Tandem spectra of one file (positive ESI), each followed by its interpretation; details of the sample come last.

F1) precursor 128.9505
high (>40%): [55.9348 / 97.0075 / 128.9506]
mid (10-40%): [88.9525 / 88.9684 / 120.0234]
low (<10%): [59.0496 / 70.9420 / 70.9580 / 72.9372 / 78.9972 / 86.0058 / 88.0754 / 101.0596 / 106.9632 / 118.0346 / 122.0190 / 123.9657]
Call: Reads as inorganic or metal-containing ion. It comes off at 3.5 min.

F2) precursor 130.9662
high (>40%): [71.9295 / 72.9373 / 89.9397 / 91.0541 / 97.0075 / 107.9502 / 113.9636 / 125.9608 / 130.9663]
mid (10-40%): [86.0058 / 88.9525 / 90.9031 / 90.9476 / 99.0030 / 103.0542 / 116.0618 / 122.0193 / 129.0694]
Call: Reads as iron adduct ion (FeC2H5NO2+). It comes off at 3.4 min.

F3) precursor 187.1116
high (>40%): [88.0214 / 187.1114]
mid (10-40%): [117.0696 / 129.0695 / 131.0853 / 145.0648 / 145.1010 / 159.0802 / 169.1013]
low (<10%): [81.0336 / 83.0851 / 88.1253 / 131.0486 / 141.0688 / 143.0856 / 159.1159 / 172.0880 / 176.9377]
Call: Ion formula C13H15O+; adduct and structure open. It comes off at 3.5 min.
Assigned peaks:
- m/z 81.0336 C5H5O+
- m/z 83.0851 C6H11+
- m/z 117.0696 C9H9+ (loss of C4H6O)
- m/z 129.0695 C10H9+ (loss of C3H6O)
- m/z 131.0486 C9H7O+ (loss of C4H8)
- m/z 131.0853 C10H11+ (loss of C3H4O)
- m/z 141.0688 C11H9+ (loss of C2H6O)
- m/z 143.0856 C11H11+ (loss of C2H4O)
- m/z 145.0648 C10H9O+ (loss of C3H6)
- m/z 145.1010 C11H13+ (loss of C2H2O)
- m/z 159.0802 C11H11O+ (loss of C2H4)
- m/z 159.1159 C12H15+ (loss of CO)
- m/z 169.1013 C13H13+ (loss of H2O)
- m/z 172.0880 C12H12O+•
- m/z 187.1114 precursor

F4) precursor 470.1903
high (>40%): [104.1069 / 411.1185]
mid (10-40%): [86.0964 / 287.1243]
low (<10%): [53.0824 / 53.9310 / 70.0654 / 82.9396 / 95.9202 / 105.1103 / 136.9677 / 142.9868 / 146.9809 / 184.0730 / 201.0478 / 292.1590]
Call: Mass differences fit C3H9N to 411.1185. Low-mass fragments fit 104.1069 C5H14NO+, 86.0964 C5H12N+, 70.0654 C4H8N+. Commonly read as 104.1069 (choline), though other structures fit. It comes off at 3.2 min.

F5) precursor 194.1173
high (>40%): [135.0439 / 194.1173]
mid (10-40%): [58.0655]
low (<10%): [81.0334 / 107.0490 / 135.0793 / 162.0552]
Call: Tentatively (4-carboxyphenyl)methyl-trimethylazanium, C[N+](C)(C)Cc1ccc(C(=O)O)cc1 (C11H16NO2, [M]+). It comes off at 3.1 min.
Assigned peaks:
- m/z 58.0655 C3H8N+
- m/z 107.0490 C7H7O+ (loss of C4H9NO)
- m/z 135.0439 C8H7O2+ (loss of C3H9N)
- m/z 194.1173 precursor
Candidates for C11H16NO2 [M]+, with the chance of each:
- (4-carboxyphenyl)methyl-trimethylazanium, C[N+](C)(C)Cc1ccc(C(=O)O)cc1 57%
- (3-carboxyphenyl)methyl-trimethylazanium, C[N+](C)(C)Cc1cccc(C(=O)O)c1 6%
- other 37%

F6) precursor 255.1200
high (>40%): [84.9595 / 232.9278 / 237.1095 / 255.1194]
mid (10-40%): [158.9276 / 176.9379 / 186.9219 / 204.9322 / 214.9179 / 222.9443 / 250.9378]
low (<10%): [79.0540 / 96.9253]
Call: Reads as inorganic or metal-containing ion. It comes off at 3.4 min.

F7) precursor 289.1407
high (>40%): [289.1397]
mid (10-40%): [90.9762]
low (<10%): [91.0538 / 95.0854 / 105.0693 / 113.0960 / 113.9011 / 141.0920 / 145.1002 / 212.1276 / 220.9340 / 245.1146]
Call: Ion formula probably C15H22NaO4+. A better scan would help confirm this. It comes off at 3.5 min.

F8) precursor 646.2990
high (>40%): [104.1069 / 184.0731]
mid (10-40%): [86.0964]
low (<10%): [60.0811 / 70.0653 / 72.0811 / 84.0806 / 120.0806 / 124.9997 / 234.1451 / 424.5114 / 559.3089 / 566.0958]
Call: Low-mass fragments fit 104.1069 C5H14NO+, 86.0964 C5H12N+. Commonly read as 104.1069 (choline), though other structures fit. Tentative formulas, best first: C30H49NO12P+ (93% of fragment height). It comes off at 3.5 min.

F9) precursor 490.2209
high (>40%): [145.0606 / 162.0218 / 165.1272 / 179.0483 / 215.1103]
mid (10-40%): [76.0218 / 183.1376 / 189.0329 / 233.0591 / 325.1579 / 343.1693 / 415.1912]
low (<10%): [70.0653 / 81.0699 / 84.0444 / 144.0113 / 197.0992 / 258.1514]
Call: C21H36N3O8S+; most likely C21H35N3O8S as [M+H]+. No structure assigned. Class: Carboxylic acids and derivatives. It comes off at 3.3 min.
Assigned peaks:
- m/z 70.0653 C4H8N+
- m/z 76.0218 C2H6NS+
- m/z 81.0699 C6H9+
- m/z 84.0444 C4H6NO+
- m/z 144.0113 C5H6NO2S+
- m/z 145.0606 C5H9N2O3+
- m/z 162.0218 C5H8NO3S+
- m/z 165.1272 C11H17O+
- m/z 183.1376 C11H19O2+
- m/z 197.0992 C11H17OS+
- m/z 215.1103 C11H19O2S+
- m/z 258.1514 C13H24NO2S+
- m/z 325.1579 C16H25N2O3S+
- m/z 343.1693 C16H27N2O4S+

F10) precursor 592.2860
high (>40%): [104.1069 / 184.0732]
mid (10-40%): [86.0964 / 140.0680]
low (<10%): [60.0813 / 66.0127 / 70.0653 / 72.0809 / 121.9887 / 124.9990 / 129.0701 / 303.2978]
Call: Low-mass fragments fit 129.0701 C10H9+, 104.1069 C5H14NO+, 86.0964 C5H12N+, 72.0809 C4H10N+, 70.0653 C4H8N+, 60.0813 C3H10N+. Commonly read as 104.1069 (choline), though other structures fit. It comes off at 3.4 min.

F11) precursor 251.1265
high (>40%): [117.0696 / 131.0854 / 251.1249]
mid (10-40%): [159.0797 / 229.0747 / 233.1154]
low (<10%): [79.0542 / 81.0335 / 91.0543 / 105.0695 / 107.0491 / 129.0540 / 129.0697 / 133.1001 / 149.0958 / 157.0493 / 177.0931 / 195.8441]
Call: Mass differences fit H2O to 233.1154. Low-mass fragments fit 157.0493 C7H9O4+, 149.0958 C10H13O+, 131.0854 C10H11+, 129.0697 C10H9+, 117.0696 C9H9+, 107.0491 C7H7O+, 105.0695 C8H9+, 91.0543 C7H7+, 81.0335 C5H5O+, 79.0542 C6H7+. It comes off at 3.5 min.

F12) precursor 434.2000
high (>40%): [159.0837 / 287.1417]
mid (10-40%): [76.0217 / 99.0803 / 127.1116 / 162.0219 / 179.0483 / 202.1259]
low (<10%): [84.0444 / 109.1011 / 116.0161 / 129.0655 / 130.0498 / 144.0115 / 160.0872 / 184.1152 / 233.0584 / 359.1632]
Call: Low-mass fragments fit 130.0498 C5H8NO3+, 129.0655 C5H9N2O2+, 127.1116 C8H15O+, 109.1011 C8H13+, 99.0803 C6H11O+, 84.0444 C4H6NO+. It comes off at 3.2 min.

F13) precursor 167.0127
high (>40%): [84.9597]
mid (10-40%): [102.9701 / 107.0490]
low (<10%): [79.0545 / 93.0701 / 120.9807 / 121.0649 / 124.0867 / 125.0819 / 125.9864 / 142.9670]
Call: Reads as calcium adduct ion (CaC5H7N2O2+). It comes off at 3.1 min.

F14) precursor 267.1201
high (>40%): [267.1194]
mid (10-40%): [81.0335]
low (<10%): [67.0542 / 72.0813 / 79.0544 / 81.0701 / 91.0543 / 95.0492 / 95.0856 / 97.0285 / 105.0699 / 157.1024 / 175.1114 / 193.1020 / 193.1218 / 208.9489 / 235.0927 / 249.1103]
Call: Ion formula probably C12H20NaO5+. This spectrum alone may not be enough to confirm it. It comes off at 3.4 min.
Assigned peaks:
- m/z 67.0542 C5H7+
- m/z 79.0544 C6H7+
- m/z 81.0335 C5H5O+
- m/z 81.0701 C6H9+
- m/z 91.0543 C7H7+
- m/z 95.0492 C6H7O+
- m/z 95.0856 C7H11+
- m/z 97.0285 C5H5O2+
- m/z 105.0699 C8H9+
- m/z 175.1114 C12H15O+ (loss of H5NaO4)
- m/z 193.1218 C12H17O2+ (loss of H3NaO3)
- m/z 249.1103 C12H18NaO4+ (loss of H2O)
- m/z 267.1194 precursor

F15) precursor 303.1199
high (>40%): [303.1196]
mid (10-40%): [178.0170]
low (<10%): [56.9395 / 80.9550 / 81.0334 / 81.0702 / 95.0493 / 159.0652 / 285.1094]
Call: Ion formula probably C15H20NaO5+. A better scan would help confirm this. It comes off at 3.1 min.

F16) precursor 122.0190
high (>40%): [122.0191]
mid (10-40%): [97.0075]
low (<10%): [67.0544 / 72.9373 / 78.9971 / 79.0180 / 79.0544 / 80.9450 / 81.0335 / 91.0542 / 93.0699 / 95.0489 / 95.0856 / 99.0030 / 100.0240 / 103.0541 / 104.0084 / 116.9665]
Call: Unassigned. It comes off at 3.5 min.

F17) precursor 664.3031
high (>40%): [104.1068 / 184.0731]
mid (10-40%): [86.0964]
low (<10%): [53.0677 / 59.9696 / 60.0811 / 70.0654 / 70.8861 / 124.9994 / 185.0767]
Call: Low-mass fragments fit 104.1068 C5H14NO+, 86.0964 C5H12N+, 60.0811 C3H10N+. Commonly read as 104.1068 (choline), though other structures fit. It comes off at 3.4 min.

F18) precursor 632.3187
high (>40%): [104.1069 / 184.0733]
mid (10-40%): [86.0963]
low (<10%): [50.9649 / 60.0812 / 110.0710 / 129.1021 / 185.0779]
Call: Ion formula probably C30H51NO11P+. This ion alone may not settle the call. It comes off at 3.2 min.
Assigned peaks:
- m/z 60.0812 C3H10N+
- m/z 86.0963 C5H12N+
- m/z 104.1069 C5H14NO+
- m/z 184.0733 C5H15NO4P+

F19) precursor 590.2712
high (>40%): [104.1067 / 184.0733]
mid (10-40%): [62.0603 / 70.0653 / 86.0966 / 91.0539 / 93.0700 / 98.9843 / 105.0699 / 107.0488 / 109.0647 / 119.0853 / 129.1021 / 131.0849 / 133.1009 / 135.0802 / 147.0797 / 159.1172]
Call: Low-mass fragments fit 159.1172 C12H15+, 135.0802 C9H11O+, 133.1009 C10H13+, 131.0849 C10H11+, 129.1021 C6H13N2O+, 119.0853 C9H11+, 109.0647 C7H9O+, 107.0488 C7H7O+, 105.0699 C8H9+, 104.1067 C5H14NO+, 93.0700 C7H9+, 91.0539 C7H7+, 86.0966 C5H12N+, 70.0653 C4H8N+, 62.0603 C2H8NO+. Commonly read as 104.1067 (choline), 91.0539 (benzyl or tropylium), 70.0653 (proline immonium), though other structures fit. Tentative formulas, best first: C32H41NNaO8+ (92% of fragment height). It comes off at 3.5 min.

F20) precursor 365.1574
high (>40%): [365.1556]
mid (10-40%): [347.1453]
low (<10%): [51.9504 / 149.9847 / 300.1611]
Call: Ion formula probably C17H26NaO7+. A better scan would help confirm this. It comes off at 3.3 min.
Assigned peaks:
- m/z 347.1453 C17H24NaO6+ (loss of H2O)
- m/z 365.1556 precursor

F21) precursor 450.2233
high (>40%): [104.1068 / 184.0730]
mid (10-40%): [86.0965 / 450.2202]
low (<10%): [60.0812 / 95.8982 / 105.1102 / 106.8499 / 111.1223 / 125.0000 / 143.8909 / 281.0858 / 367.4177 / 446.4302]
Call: Tentatively the lipid PC 12:2 (C20H36NO8P, [M+H]+). A better scan would help confirm this. It comes off at 3.1 min.
Assigned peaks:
- m/z 60.0812 C3H10N+
- m/z 86.0965 C5H12N+
- m/z 104.1068 C5H14NO+
- m/z 125.0000 C2H6O4P+
- m/z 184.0730 C5H15NO4P+
- m/z 450.2202 precursor

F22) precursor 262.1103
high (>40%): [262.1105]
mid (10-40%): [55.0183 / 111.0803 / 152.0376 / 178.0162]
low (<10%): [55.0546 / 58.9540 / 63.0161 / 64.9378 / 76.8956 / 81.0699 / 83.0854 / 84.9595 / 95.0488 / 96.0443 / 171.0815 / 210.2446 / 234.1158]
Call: Ion formula probably C11H20NO4S+. This ion alone may not settle the call. It comes off at 3.3 min.
Assigned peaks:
- m/z 55.0183 C3H3O+
- m/z 55.0546 C4H7+
- m/z 81.0699 C6H9+
- m/z 83.0854 C6H11+
- m/z 95.0488 C6H7O+
- m/z 96.0443 C5H6NO+
- m/z 111.0803 C7H11O+
- m/z 152.0376 C4H10NO3S+
- m/z 178.0162 C5H8NO4S+ (loss of C6H12)
- m/z 234.1158 C10H20NO3S+ (loss of CO)
- m/z 262.1105 precursor

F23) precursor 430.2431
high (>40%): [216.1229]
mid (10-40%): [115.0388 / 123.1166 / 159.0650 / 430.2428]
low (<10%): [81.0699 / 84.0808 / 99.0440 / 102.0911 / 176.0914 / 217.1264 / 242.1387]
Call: Likely COC(=O)CCC(=O)OCCN1C(C)(C)CC(OC(=O)CCC(=O)OC)CC1(C)C (C21H35NO8, [M+H]+). Class: Carboxylic acids and derivatives. It comes off at 3.1 min.
Assigned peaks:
- m/z 81.0699 C6H9+
- m/z 84.0808 C5H10N+ tetrahydropyridinium (piperidine type)
- m/z 99.0440 C5H7O2+
- m/z 102.0911 C5H12NO+
- m/z 115.0388 C5H7O3+ (piece *C(=O)CCC(=O)OC)
- m/z 123.1166 C9H15+
- m/z 159.0650 C7H11O4+ (piece *CCOC(=O)CCC(=O)OC)
- m/z 176.0914 C7H14NO4+
- m/z 216.1229 C10H18NO4+
- m/z 430.2428 precursor
Candidates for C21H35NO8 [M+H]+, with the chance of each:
- COC(=O)CCC(=O)OCCN1C(C)(C)CC(OC(=O)CCC(=O)OC)CC1(C)C 78%
- other 22%

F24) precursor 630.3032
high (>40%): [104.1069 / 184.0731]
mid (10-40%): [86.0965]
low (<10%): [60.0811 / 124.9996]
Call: Low-mass fragments fit 104.1069 C5H14NO+, 86.0965 C5H12N+. Commonly read as 104.1069 (choline), though other structures fit. It comes off at 3.3 min.

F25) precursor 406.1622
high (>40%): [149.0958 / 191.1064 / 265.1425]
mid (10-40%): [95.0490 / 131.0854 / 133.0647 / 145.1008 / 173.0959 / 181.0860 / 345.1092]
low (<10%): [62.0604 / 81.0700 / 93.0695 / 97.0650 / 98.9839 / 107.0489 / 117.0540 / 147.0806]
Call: Mass differences fit C2H8NO4P to 265.1425. Low-mass fragments fit 149.0958 C10H13O+, 145.1008 C11H13+, 131.0854 C10H11+, 117.0540 C5H9O3+, 107.0489 C7H7O+, 97.0650 C6H9O+, 95.0490 C6H7O+, 93.0695 C7H9+, 81.0700 C6H9+, 62.0604 C2H8NO+. Tentative formulas, best first: C18H29ClNO7+ (100% of fragment height); C17H29NO8P+ (100% of fragment height). It comes off at 3.1 min.

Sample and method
Sample origin: Mus musculus
Acquired on: Q Exactive
Preparation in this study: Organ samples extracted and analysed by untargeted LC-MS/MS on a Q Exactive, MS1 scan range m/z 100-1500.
Sex: female
Material: heart
Data set: ABX 3D Mouse Plates 22-28
Keywords: 3DMouse
